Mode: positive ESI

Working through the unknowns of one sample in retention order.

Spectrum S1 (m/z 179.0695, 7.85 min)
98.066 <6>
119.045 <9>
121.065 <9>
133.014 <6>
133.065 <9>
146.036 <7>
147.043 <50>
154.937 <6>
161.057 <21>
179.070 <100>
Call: Likely Coniferyl aldehyde, COc1cc(C=CC=O)ccc1O or a close isomer (C10H10O3, [M+H]+). Likely class: Phenols. (p = 0.74).
Fragment ions: m/z 121.065 C8H9O+; m/z 133.065 C9H9O+; m/z 146.036 C9H6O2+•; m/z 147.043 C9H7O2+; m/z 179.070 precursor
Possible structures for C10H10O3 [M+H]+ (probability): Coniferyl aldehyde, COc1cc(C=CC=O)ccc1O (47%); 3-(3-hydroxy-4-methoxyphenyl)prop-2-enal, COc1ccc(C=CC=O)cc1O (7%); 3-(2-hydroxy-3-methoxyphenyl)prop-2-enal, COc1cccc(C=CC=O)c1O (4%); none of these (42%)

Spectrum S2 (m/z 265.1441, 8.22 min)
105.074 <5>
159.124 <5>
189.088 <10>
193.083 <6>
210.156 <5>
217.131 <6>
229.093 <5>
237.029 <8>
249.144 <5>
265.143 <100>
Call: No formula scored well. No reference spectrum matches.

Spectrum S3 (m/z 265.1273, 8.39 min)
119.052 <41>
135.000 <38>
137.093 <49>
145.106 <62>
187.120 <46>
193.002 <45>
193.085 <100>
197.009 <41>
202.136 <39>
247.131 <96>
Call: No formula scored well. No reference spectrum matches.

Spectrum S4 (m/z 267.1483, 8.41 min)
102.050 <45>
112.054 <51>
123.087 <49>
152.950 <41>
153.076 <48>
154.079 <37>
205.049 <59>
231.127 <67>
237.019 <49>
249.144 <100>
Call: Mass differences fit 2 H2O to 231.127. No formula scored well. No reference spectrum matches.
